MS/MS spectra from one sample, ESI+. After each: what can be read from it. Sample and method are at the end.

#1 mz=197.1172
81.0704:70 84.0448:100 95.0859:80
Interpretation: Ion C11H17O3+, likely [M+H]+ of C11H16O3; structure open. Estimated probability 0.79. Retention 268 s.
Assigned peaks: 81.0704: C6H9+; 95.0859: C7H11+

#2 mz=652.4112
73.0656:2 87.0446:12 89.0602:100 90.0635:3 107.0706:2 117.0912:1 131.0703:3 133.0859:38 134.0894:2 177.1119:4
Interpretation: Likely HO-PEG14-OH, OCCOCCOCCOCCOCCOCCOCCOCCOCCOCCOCCOCCOCCOCCO (C28H58O15, [M+NH4]+). Estimated probability 0.86. Retention 269 s.
Assigned peaks: 87.0446: C4H7O2+; 89.0602: C4H9O2+ (piece *CCOCCO); 133.0859: C6H13O3+ (piece *CCOCCOCCO); 177.1119: C8H17O4+ (piece *CCOCCOCCOCCO)
Chance of each structure for C28H58O15 [M+NH4]+: 86% HO-PEG14-OH, OCCOCCOCCOCCOCCOCCOCCOCCOCCOCCOCCOCCOCCOCCO; 14% something else

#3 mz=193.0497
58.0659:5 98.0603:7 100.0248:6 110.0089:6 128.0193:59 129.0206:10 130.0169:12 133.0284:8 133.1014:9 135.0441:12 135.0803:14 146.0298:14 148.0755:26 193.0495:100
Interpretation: Precursor loses C2H4O2 to 133.0284. Retention 273 s.

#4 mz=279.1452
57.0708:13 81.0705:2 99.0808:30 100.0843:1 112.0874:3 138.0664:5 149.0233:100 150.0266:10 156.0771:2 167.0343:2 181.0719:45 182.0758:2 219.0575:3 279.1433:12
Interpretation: [M+H]+ of C13H18N4O3; a weak lead is Pentoxifylline, CC(=O)CCCCn1c(=O)c2c(ncn2C)n(C)c1=O or something close to it. Estimated probability 0.60. Retention 277 s.
Assigned peaks: 57.0708: C4H9+; 99.0808: C6H11O+; 138.0664: C6H8N3O+; 149.0233: C8H5O3+; 181.0719: C7H9N4O2+ (C6H10O lost); 279.1433: precursor
Chance of each structure for C13H18N4O3 [M+H]+: 43% Pentoxifylline, CC(=O)CCCCn1c(=O)c2c(ncn2C)n(C)c1=O; 5% CC(=O)CCCCOc1nc(=O)n(C)c2ncn(C)c12; 3% 3,8-dimethyl-1-(5-oxohexyl)-7H-purine-2,6-dione, CC(=O)CCCCn1c(=O)c2[nH]c(C)nc2n(C)c1=O; 49% something else

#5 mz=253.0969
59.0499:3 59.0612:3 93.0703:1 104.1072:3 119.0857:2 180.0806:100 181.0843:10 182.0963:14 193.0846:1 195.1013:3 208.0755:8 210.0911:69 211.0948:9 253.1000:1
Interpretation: Tentatively Oxcarbazepine, NC(=O)N1c2ccccc2CC(=O)c2ccccc21 (C15H12N2O2, [M+H]+). Likely class: Benzazepines. Estimated probability 0.60. Retention 280 s.
Assigned peaks: 180.0806: C13H10N+ (C2H3NO2 lost); 182.0963: C13H12N+ (C2HNO2 lost); 208.0755: C14H10NO+ (CH3NO lost); 210.0911: C14H12NO+ (HNCO lost); 253.1000: precursor
Chance of each structure for C15H12N2O2 [M+H]+: 60% Oxcarbazepine, NC(=O)N1c2ccccc2CC(=O)c2ccccc21; 19% Carbamazepine-10,11-epoxide, NC(=O)N1c2ccccc2C2OC2c2ccccc21; 21% something else

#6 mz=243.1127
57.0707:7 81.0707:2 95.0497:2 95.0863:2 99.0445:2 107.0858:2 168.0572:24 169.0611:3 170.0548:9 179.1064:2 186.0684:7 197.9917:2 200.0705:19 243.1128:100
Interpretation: Best ion formula, uncertain: C14H15N2O2+. Estimated probability 0.82. Retention 287 s.
Assigned peaks: 57.0707: C4H9+; 81.0707: C6H9+; 95.0497: C6H7O+; 95.0863: C7H11+; 99.0445: C5H7O2+; 107.0858: C8H11+; 168.0572: C12H8O+•; 186.0684: C12H10O2+•; 200.0705: C12H10NO2+ (C2H5N lost); 243.1128: precursor

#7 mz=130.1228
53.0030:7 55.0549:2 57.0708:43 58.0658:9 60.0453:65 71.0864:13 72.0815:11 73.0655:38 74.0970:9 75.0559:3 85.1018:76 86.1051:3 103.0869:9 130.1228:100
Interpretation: Best ion formula, uncertain: C7H16NO+. Another ion of the same compound would help confirm this. Estimated probability 0.81. Retention 289 s.
Assigned peaks: 57.0708: C4H9+ (C3H7NO lost); 58.0658: C3H8N+ (C4H8O lost); 60.0453: C2H6NO+ (C5H10 lost); 71.0864: C5H11+ (C2H5NO lost); 72.0815: C4H10N+ (C3H6O lost); 73.0655: C4H9O+ (C3H7N lost); 74.0970: C4H12N+ (C3H4O lost); 85.1018: C6H13+ (CH3NO lost); 130.1228: precursor

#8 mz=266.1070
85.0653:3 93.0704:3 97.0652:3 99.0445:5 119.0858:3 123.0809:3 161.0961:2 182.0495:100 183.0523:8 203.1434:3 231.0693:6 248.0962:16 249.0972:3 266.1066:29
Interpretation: Tentatively CSc1nc(NCC=C(C)CO)c2[nH]cnc2n1 (C11H15N5OS, [M+H]+). Estimated probability 0.69. Retention 292 s.
Assigned peaks: 182.0495: C6H8N5S+ (C5H8O lost); 231.0693: C11H11N4S+ (H2O + NH3 lost); 248.0962: C11H14N5S+ (H2O lost); 266.1066: precursor
Chance of each structure for C11H15N5OS [M+H]+: 69% CSc1nc(NCC=C(C)CO)c2[nH]cnc2n1; 31% something else

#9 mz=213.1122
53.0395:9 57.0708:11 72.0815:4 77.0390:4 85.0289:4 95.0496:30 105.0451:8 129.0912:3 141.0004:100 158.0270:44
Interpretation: By mass alone: 105.0451 C6H5N2+, 95.0496 C6H7O+. Retention 297 s.

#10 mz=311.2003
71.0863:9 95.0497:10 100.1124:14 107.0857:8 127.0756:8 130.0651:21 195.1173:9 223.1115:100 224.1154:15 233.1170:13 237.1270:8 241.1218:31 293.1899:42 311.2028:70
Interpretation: Precursor loses H2O to 293.1899. By mass alone: 127.0756 C7H11O2+, 107.0857 C8H11+, 100.1124 C6H14N+. Retention 309 s.

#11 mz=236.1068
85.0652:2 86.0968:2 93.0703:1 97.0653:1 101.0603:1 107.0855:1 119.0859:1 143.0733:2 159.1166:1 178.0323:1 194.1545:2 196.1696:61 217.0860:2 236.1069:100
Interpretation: The ion is C16H14NO+. A better scan would help confirm this. Retention 315 s.

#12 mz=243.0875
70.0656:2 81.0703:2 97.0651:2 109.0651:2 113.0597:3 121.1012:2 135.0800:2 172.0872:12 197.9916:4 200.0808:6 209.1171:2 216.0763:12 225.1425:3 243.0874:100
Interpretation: lumichrome, Cc1cc2nc3[nH]c(=O)[nH]c(=O)c3nc2cc1C; C12H10N4O2, [M+H]+. No standard was run. Retention 322 s.

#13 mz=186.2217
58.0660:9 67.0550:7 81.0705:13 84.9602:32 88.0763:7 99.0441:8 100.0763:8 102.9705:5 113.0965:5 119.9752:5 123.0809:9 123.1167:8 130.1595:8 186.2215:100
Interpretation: Best ion formula, uncertain: C12H28N+. The call may need more than this one scan. Retention 325 s.

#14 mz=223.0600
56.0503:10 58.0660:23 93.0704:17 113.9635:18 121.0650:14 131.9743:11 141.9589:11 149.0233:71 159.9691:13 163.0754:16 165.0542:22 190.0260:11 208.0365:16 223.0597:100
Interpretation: Ion C11H11O5+, likely [M+H]+ of C11H10O5; structure open. Estimated probability 0.77. Retention 331 s.
Assigned peaks: 93.0704: C7H9+; 121.0650: C8H9O+; 149.0233: C8H5O3+ (C3H6O2 lost); 165.0542: C9H9O3+ (C2H2O2 lost); 190.0260: C10H6O4+•; 208.0365: C10H8O5+•; 223.0597: precursor

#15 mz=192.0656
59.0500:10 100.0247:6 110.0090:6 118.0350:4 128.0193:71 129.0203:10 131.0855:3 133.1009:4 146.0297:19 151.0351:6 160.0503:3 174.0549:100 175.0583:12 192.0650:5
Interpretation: The ion is C10H10NO3+. Retention 335 s.

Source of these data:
Organism listed for the study: Water
Material: river water passive sampler extract
Method: in-house method, reversed-phase LC-HRMS
Keywords: Network
